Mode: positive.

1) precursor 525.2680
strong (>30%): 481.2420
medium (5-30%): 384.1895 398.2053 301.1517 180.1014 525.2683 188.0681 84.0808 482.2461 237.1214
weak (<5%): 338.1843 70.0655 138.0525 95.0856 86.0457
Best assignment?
Ion C26H38N4NaO6+, likely [M+Na]+ of C26H38N4O6; structure open. This ion alone may not settle the call. Retention time: 221 s.
Peak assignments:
84.0808 = C5H10N+
180.1014 = C10H14NO2+
188.0681 = C9H11NNaO2+
237.1214 = C10H18N2NaO3+
338.1843 = C18H25N3NaO2+
384.1895 = C19H27N3NaO4+
398.2053 = C20H29N3NaO4+
481.2420 = C24H34N4NaO5+ (C2H4O lost)
525.2683 = precursor

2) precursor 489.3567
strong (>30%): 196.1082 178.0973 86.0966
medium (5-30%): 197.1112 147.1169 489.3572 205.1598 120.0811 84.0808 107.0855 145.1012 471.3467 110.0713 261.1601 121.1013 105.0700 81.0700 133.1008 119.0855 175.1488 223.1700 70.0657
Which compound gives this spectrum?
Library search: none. No confident formula. Precursor loses H2O to 471.3467. Low-mass fragments fit 147.1169 C11H15+, 145.1012 C11H13+, 133.1008 C10H13+, 121.1013 C9H13+, 120.0811 C8H10N+, 119.0855 C9H11+, 110.0713 C5H8N3+, 107.0855 C8H11+, 105.0700 C8H9+, 86.0966 C5H12N+, 84.0808 C5H10N+, 81.0700 C6H9+, 70.0657 C4H8N+. Often a marker: 86.0966 (leucine or isoleucine immonium); isomers are possible. Retention time: 221 s.

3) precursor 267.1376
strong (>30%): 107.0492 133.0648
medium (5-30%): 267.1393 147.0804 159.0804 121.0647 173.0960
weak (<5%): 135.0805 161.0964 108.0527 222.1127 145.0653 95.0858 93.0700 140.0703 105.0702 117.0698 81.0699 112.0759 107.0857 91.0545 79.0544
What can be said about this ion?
Ion C18H19O2+, likely [M+H]+ of C18H18O2; structure open. Retention time: 221 s.
Structure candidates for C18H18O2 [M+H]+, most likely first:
4b,5,6,10b,11,12-hexahydrochrysene-2,8-diol, Oc1ccc2c(c1)CCC1c3ccc(O)cc3CCC21, p=8%
Oc1ccc2c(c1)CCC1(C2)Cc2ccc(O)cc2C1, p=5%
Oc1ccc2c(c1)CC1(CC2)Cc2ccc(O)cc2C1, p=4%
other, p=83%
Peak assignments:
107.0492 = C7H7O+
121.0647 = C8H9O+
133.0648 = C9H9O+
147.0804 = C10H11O+
159.0804 = C11H11O+
173.0960 = C12H13O+ (C6H6O lost)
267.1393 = precursor

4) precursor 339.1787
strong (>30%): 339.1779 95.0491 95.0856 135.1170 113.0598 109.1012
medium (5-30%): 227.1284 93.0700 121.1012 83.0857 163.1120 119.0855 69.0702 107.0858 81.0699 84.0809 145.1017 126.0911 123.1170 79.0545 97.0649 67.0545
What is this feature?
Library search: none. Tentative formulas, best first: C12H28N4O5P+ (100% of fragment height); C17H24N4NaO2+ (100% of fragment height). Low-mass fragments fit 163.1120 C11H15O+, 145.1017 C11H13+, 135.1170 C10H15+, 126.0911 C7H12NO+, 123.1170 C9H15+, 121.1012 C9H13+, 119.0855 C9H11+, 113.0598 C6H9O2+, 109.1012 C8H13+, 107.0858 C8H11+, 97.0649 C6H9O+, 95.0856 C7H11+, 95.0491 C6H7O+, 93.0700 C7H9+, 84.0809 C5H10N+, 83.0857 C6H11+, 81.0699 C6H9+, 79.0545 C6H7+, 69.0702 C5H9+, 67.0545 C5H7+. Often a marker: 84.0809 (lysine or pipecolate immonium); isomers are possible. Retention time: 222 s.

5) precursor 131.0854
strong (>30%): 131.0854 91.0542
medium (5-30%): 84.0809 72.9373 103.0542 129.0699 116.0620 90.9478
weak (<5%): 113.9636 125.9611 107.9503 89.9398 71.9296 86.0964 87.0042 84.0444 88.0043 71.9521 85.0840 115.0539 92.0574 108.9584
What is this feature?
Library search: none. No confident formula. Precursor loses C2H4 to 103.0542. Low-mass fragments fit 129.0699 C10H9+, 103.0542 C8H7+, 91.0542 C7H7+. Often a marker: 91.0542 (benzyl or tropylium); isomers are possible. Retention time: 223 s.

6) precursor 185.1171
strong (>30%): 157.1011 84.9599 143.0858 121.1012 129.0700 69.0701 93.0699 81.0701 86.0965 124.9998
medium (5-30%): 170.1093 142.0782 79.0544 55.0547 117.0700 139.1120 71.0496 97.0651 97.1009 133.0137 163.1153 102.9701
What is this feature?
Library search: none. No confident formula. Precursor loses CH2O2 to 139.1120, CH2O2 + H2O to 121.1012. Low-mass fragments fit 139.1120 C9H15O+, 121.1012 C9H13+, 97.1009 C7H13+, 97.0651 C6H9O+, 93.0699 C7H9+, 81.0701 C6H9+, 79.0544 C6H7+, 71.0496 C4H7O+, 69.0701 C5H9+, 55.0547 C4H7+. Retention time: 223 s.

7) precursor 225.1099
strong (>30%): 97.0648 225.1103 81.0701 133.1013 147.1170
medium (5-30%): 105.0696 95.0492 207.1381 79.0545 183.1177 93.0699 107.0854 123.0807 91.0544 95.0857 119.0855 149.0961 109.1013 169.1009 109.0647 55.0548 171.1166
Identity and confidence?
Best ion formula, uncertain: C10H18NaO4+. Retention time: 224 s.
Structure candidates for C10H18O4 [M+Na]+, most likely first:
Sebacic acid, O=C(O)CCCCCCCCC(=O)O, p=12%
other, p=88%
Peak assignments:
55.0548 = C4H7+
79.0545 = C6H7+
81.0701 = C6H9+
91.0544 = C7H7+
93.0699 = C7H9+
95.0492 = C6H7O+
95.0857 = C7H11+
97.0648 = C6H9O+
105.0696 = C8H9+
107.0854 = C8H11+
109.0647 = C7H9O+
109.1013 = C8H13+
119.0855 = C9H11+
123.0807 = C8H11O+
133.1013 = C10H13+ (H5NaO4 lost)
149.0961 = C10H13O+ (H5NaO3 lost)
225.1103 = precursor

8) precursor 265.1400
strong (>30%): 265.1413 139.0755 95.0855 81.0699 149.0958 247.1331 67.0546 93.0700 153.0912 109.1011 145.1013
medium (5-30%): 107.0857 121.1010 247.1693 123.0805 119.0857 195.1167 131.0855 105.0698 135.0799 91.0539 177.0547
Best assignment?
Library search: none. Tentative formulas, best first: C10H21N2O6+ (75% of fragment height). Low-mass fragments fit 153.0912 C9H13O2+, 139.0755 C8H11O2+, 123.0805 C8H11O+, 121.1010 C9H13+, 109.1011 C8H13+, 107.0857 C8H11+, 95.0855 C7H11+, 93.0700 C7H9+, 81.0699 C6H9+, 67.0546 C5H7+. Retention time: 224 s.

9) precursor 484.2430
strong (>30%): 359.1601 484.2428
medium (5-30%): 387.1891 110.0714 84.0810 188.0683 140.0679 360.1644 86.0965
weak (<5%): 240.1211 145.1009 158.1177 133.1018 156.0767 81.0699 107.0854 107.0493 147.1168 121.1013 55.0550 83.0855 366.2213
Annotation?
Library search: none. No confident formula. Low-mass fragments fit 110.0714 C5H8N3+, 86.0965 C5H12N+, 84.0810 C5H10N+. Retention time: 225 s.

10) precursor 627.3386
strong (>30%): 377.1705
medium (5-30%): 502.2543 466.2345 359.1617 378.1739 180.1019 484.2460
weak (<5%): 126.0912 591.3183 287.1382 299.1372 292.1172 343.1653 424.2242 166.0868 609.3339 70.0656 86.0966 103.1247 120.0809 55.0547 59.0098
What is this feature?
Best ion formula, uncertain: C33H47N4O8+. Retention time: 225 s.
Peak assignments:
180.1019 = C10H14NO2+
359.1617 = C22H21N3O2+•
377.1705 = C19H25N2O6+
466.2345 = C26H32N3O5+
502.2543 = C26H36N3O7+

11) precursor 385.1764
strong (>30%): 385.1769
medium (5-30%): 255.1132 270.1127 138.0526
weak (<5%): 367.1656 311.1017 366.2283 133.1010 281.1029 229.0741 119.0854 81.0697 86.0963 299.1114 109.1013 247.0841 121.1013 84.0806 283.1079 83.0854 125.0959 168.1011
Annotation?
Best ion formula, uncertain: C21H25N2O5+. This scan alone may not settle the call. Retention time: 225 s.
Peak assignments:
81.0697 = C6H9+
83.0854 = C6H11+
84.0806 = C5H10N+
86.0963 = C5H12N+
109.1013 = C8H13+
119.0854 = C9H11+
121.1013 = C9H13+
125.0959 = C8H13O+
133.1010 = C10H13+
168.1011 = C9H14NO2+
229.0741 = C13H11NO3+•
247.0841 = C13H13NO4+•
255.1132 = C15H15N2O2+
270.1127 = C16H16NO3+
283.1079 = C16H15N2O3+
311.1017 = C17H15N2O4+ (C4H10O lost)
367.1656 = C21H23N2O4+ (H2O lost)
385.1769 = precursor

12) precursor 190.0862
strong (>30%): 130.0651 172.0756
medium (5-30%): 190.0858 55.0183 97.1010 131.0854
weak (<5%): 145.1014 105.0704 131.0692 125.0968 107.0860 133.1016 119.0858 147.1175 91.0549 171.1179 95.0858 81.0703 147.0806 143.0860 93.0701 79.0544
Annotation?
[M+H]+ of C11H11NO2, probably Indole-3-propionic acid, O=C(O)CCc1c[nH]c2ccccc12. Retention time: 225 s.
Structure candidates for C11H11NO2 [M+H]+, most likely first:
Indole-3-propionic acid, O=C(O)CCc1c[nH]c2ccccc12, p=80%
other, p=20%
Peak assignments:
55.0183 = C3H3O+
130.0651 = C9H8N+ indolylmethyl (quinolinium)
131.0854 = C10H11+ (CHNO2 lost)
172.0756 = C11H10NO+ (H2O lost)
190.0858 = precursor

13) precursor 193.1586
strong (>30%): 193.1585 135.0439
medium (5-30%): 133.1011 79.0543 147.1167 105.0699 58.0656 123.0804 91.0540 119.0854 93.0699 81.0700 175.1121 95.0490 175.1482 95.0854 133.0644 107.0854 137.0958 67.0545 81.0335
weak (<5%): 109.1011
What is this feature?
Ion formula C13H21O+; adduct and structure open. Retention time: 226 s.
Peak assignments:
67.0545 = C5H7+
79.0543 = C6H7+
81.0335 = C5H5O+
81.0700 = C6H9+
91.0540 = C7H7+
93.0699 = C7H9+
95.0490 = C6H7O+ (C7H14 lost)
95.0854 = C7H11+ (C6H10O lost)
105.0699 = C8H9+ (C5H12O lost)
107.0854 = C8H11+ (C5H10O lost)
109.1011 = C8H13+ (C5H8O lost)
119.0854 = C9H11+ (C4H10O lost)
123.0804 = C8H11O+ (C5H10 lost)
133.1011 = C10H13+ (C3H8O lost)
137.0958 = C9H13O+ (C4H8 lost)
147.1167 = C11H15+ (C2H6O lost)
175.1482 = C13H19+ (H2O lost)
193.1585 = precursor

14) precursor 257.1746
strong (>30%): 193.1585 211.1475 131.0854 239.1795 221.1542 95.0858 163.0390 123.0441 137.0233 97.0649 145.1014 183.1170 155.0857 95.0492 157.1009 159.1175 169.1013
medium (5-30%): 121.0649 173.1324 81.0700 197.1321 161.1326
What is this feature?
Best ion formula, uncertain: C14H25O4+. Retention time: 226 s.
Peak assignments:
81.0700 = C6H9+
95.0492 = C6H7O+
95.0858 = C7H11+
97.0649 = C6H9O+
121.0649 = C8H9O+
123.0441 = C7H7O2+
131.0854 = C10H11+
145.1014 = C11H13+
155.0857 = C12H11+
157.1009 = C12H13+
159.1175 = C12H15+ (C2H10O4 lost)
161.1326 = C12H17+ (C2H8O4 lost)
169.1013 = C13H13+ (CH12O4 lost)
173.1324 = C13H17+ (CH8O4 lost)
193.1585 = C13H21O+ (CH2O2 + H2O lost)
221.1542 = C14H21O2+ (2 H2O lost)

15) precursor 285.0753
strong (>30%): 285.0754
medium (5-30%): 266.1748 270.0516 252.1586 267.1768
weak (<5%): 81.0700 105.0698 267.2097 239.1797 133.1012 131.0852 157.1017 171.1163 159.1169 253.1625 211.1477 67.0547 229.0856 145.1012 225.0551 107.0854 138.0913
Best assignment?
Ion formula C16H13O5+; adduct and structure open. This scan alone may not settle the call. Retention time: 226 s.

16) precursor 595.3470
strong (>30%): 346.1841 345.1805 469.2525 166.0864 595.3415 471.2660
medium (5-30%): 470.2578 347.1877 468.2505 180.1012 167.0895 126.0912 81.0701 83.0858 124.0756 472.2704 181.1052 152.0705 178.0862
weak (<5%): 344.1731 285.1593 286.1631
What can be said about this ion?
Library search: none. No confident formula. Low-mass fragments fit 166.0864 C9H12NO2+, 152.0705 C8H10NO2+, 126.0912 C7H12NO+, 124.0756 C7H10NO+, 83.0858 C6H11+, 81.0701 C6H9+. Retention time: 229 s.

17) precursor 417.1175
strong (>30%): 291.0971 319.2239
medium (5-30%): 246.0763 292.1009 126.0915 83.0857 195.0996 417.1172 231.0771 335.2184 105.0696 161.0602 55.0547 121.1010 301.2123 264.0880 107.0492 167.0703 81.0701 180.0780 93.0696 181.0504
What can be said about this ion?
Ion formula C21H21O9+; adduct and structure open. This scan alone may not settle the call. Much of the strong signal is not assigned to this ion. Retention time: 229 s.

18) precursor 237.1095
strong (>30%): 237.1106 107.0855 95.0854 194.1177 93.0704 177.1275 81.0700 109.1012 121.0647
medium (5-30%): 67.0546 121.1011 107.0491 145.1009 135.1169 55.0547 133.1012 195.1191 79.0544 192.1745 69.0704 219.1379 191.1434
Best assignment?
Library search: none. No confident formula. Low-mass fragments fit 135.1169 C10H15+, 121.1011 C9H13+, 109.1012 C8H13+, 107.0855 C8H11+, 95.0854 C7H11+, 93.0704 C7H9+, 81.0700 C6H9+, 79.0544 C6H7+, 69.0704 C5H9+, 67.0546 C5H7+, 55.0547 C4H7+. Retention time: 229 s.

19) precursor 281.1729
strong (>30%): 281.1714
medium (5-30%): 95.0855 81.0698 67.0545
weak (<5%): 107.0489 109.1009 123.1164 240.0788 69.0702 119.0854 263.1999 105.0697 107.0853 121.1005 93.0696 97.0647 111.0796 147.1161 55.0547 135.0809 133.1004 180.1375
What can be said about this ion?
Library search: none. No confident formula. Low-mass fragments fit 123.1164 C9H15+, 121.1005 C9H13+, 119.0854 C9H11+, 109.1009 C8H13+, 107.0853 C8H11+, 107.0489 C7H7O+, 105.0697 C8H9+, 97.0647 C6H9O+, 95.0855 C7H11+, 93.0696 C7H9+, 81.0698 C6H9+, 69.0702 C5H9+, 67.0545 C5H7+, 55.0547 C4H7+. Retention time: 229 s.

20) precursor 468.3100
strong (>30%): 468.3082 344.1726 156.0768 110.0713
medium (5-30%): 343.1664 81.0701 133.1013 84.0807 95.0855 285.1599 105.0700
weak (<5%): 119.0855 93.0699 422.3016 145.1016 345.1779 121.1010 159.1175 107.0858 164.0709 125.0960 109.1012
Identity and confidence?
Best ion formula, uncertain: C29H42NO4+. This scan alone may not settle the call. Retention time: 230 s.

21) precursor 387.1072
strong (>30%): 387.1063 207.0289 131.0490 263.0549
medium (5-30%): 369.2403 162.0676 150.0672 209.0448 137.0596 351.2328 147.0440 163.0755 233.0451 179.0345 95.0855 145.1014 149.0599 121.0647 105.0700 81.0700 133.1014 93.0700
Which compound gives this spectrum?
Likely Cleomiscosin A, COc1cc(C2Oc3c(OC)cc4ccc(=O)oc4c3OC2CO)ccc1O or a close isomer (C20H18O8, [M+H]+). Retention time: 230 s.
Structure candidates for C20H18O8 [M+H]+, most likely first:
Cleomiscosin B, COc1cc(C2Oc3c(c(OC)cc4ccc(=O)oc34)OC2CO)ccc1O, p=13%
Cleomiscosin A, COc1cc(C2Oc3c(OC)cc4ccc(=O)oc4c3OC2CO)ccc1O, p=12%
other, p=75%
Peak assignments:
81.0700 = C6H9+
93.0700 = C7H9+
95.0855 = C7H11+
105.0700 = C8H9+
121.0647 = C8H9O+
131.0490 = C9H7O+
133.1014 = C10H13+
137.0596 = C8H9O2+
145.1014 = C11H13+
147.0440 = C9H7O2+
149.0599 = C9H9O2+
150.0672 = C9H10O2+•
162.0676 = C10H10O2+•
163.0755 = C10H11O2+
179.0345 = C9H7O4+
207.0289 = C10H7O5+
209.0448 = C10H9O5+
233.0451 = C12H9O5+
263.0549 = C13H11O6+
387.1063 = precursor

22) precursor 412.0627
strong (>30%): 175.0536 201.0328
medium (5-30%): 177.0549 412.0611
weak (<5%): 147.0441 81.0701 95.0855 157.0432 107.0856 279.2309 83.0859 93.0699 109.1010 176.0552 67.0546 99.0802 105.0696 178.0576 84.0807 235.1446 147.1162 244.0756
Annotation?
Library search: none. No confident formula. Retention time: 231 s.

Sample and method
Source: Mus musculus
Instrument: Q Exactive
This injection: material: stool; extract: methanol-water (1:1); treatment: BBS (control); latitude and longitude as deposited: 42.06 N, 87.67 W; time: surgery; sleep: ad libitum; method: C18 reverse phase, positive mode, Q Exactive; strain: C57BL/6N
Dataset: ONR Primary - Stool
Accession: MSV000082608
